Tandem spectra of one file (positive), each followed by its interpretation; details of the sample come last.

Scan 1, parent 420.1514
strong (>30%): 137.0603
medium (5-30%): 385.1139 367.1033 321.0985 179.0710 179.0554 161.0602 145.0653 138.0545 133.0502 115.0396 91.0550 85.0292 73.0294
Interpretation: Likely formula C17H22O11 ([M+NH4]+, ion C17H26NO11+). A better scan would help confirm this. (p = 0.85). tR 5.8 min.
Peak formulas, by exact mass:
73.0294 = C3H5O2+
85.0292 = C4H5O2+
91.0550 = C7H7+
115.0396 = C5H7O3+
133.0502 = C5H9O4+
137.0603 = C8H9O2+
145.0653 = C10H9O+
161.0602 = C10H9O2+
179.0554 = C6H11O6+
179.0710 = C10H11O3+
321.0985 = C16H17O7+ loss of CH9NO4
367.1033 = C17H19O9+ loss of 2 H2O + NH3
385.1139 = C17H21O10+ loss of H2O + NH3

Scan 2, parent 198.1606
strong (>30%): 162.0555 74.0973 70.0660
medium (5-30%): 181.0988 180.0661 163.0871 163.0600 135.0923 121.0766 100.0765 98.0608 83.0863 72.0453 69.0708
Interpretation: Best ion formula, uncertain: C10H20N3O+. This ion alone may not settle the call. (p = 0.88). tR 5.8 min.
Peak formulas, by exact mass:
69.0708 = C5H9+
70.0660 = C4H8N+
72.0453 = C3H6NO+
74.0973 = C4H12N+
83.0863 = C6H11+
98.0608 = C5H8NO+
100.0765 = C5H10NO+ loss of C5H10N2
121.0766 = C7H9N2+ loss of C3H11NO
135.0923 = C8H11N2+ loss of C2H9NO

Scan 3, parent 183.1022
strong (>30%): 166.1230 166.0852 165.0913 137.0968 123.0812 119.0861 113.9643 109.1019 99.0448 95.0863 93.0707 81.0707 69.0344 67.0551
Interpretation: Precursor loses H2O to 165.0913, CH2O2 to 137.0968, C2H4O2 to 123.0812, CH2O2 + H2O to 119.0861. By mass alone: 137.0968 C9H13O+, 123.0812 C8H11O+, 119.0861 C9H11+, 109.1019 C8H13+, 99.0448 C5H7O2+, 95.0863 C7H11+, 93.0707 C7H9+, 81.0707 C6H9+. tR 5.8 min.

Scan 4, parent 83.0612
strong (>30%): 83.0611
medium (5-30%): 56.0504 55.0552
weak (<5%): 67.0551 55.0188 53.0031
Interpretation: Best ion formula, uncertain: C4H7N2+. (p = 0.83). tR 5.8 min.
Peak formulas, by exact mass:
56.0504 = C3H6N+ loss of HCN
83.0611 = C4H7N2+ precursor
Possible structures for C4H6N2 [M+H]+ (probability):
Fomepizole, Cc1cn[nH]c1 0.09
4-methylimidazole, Cc1cnc[nH]1 0.07
1-Methylimidazole, Cn1ccnc1 0.05
2-Methylimidazole, Cc1ncc[nH]1 0.04
none of these 0.75

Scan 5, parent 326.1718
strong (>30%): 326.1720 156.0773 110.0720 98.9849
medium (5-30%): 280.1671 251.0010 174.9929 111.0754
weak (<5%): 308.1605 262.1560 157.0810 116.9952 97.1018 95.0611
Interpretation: Likely formula C15H23N3O5 ([M+H]+, ion C15H24N3O5+). tR 5.8 min.

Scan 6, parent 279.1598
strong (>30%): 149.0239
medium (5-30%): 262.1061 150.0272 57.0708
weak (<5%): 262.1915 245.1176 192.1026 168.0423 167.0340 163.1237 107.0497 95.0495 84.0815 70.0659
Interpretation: Likely formula C16H22O4 ([M+H]+, ion C16H23O4+). Likely class: Benzene and substituted derivatives. (p = 0.97). tR 5.8 min.
Peak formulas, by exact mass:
57.0708 = C4H9+
149.0239 = C8H5O3+
Possible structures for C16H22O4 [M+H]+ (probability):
Dibutyl phthalate, CCCCOC(=O)c1ccccc1C(=O)OCCCC 0.30
Diisobutyl phthalate, CC(C)COC(=O)c1ccccc1C(=O)OCC(C)C 0.09
none of these 0.61

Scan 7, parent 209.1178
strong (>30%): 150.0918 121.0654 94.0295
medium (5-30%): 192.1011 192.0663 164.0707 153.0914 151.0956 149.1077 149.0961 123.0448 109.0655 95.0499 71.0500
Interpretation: Best ion formula, uncertain: C12H17O3+. Much of the strong signal is not assigned to this ion. tR 5.8 min.

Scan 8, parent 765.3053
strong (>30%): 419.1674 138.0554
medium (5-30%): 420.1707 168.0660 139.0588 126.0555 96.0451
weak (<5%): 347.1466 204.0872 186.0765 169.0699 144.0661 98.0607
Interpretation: By mass alone: 168.0660 C8H10NO3+, 138.0554 C7H8NO2+, 126.0555 C6H8NO2+, 96.0451 C5H6NO+. tR 5.8 min.

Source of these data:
Source: Cyrtopodium glutiniferum
Mass spectrometer: Q Exactive Plus
Preparation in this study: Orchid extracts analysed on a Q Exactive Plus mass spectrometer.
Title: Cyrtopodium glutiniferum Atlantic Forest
